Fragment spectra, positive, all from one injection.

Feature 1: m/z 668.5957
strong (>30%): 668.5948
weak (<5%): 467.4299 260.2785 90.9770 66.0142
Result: Composition C42H79NNaO3+; not identified further. This ion alone may not settle the call. RT = 410 s

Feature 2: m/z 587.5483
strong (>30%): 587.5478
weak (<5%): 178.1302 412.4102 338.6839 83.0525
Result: Composition C36H72N2NaO2+; not identified further. This ion alone may not settle the call. RT = 412 s

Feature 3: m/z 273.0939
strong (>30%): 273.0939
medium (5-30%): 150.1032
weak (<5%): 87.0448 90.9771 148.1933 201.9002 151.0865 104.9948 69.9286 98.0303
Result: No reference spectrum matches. Candidate ion formulas, none certain: C16H17O2S+ 0.32. Small ions: 87.0448 C4H7O2+. RT = 412 s

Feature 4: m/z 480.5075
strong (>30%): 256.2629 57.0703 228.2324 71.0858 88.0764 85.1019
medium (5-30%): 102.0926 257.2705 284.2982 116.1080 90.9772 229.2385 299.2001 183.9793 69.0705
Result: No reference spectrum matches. Formula: undetermined. Small ions: 116.1080 C6H14NO+, 88.0764 C4H10NO+, 85.1019 C6H13+, 71.0858 C5H11+, 69.0705 C5H9+, 57.0703 C4H9+. RT = 413 s

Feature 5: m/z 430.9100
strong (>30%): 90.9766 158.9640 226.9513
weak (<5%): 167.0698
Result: Reads as inorganic or metal-containing ion. (p = 0.80). RT = 414 s

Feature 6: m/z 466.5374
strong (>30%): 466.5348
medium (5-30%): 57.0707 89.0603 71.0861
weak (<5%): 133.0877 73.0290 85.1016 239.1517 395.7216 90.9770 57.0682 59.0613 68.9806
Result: Best ion formula, uncertain: C32H68N+. A better scan would help confirm this. RT = 416 s

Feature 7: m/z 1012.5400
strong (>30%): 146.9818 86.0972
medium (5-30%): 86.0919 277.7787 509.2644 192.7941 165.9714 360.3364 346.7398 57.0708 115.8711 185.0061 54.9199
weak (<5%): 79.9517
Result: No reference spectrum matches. Formula: undetermined. Small ions: 86.0972 C5H12N+, 57.0708 C4H9+. Often a marker: 86.0972 (leucine or isoleucine immonium); isomers are possible. RT = 416 s

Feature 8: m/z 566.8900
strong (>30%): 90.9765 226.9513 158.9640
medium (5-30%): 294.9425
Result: Reads as inorganic or metal-containing ion. (p = 0.80). RT = 416 s

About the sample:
Source: Homo sapiens
Mass spectrometer: Q Exactive
Preparation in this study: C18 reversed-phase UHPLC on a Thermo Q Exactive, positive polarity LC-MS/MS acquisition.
Material: blood plasma
Method: C18 RP-UHPLC, positive mode, Q Exactive
Data set: ONR HumanStudy
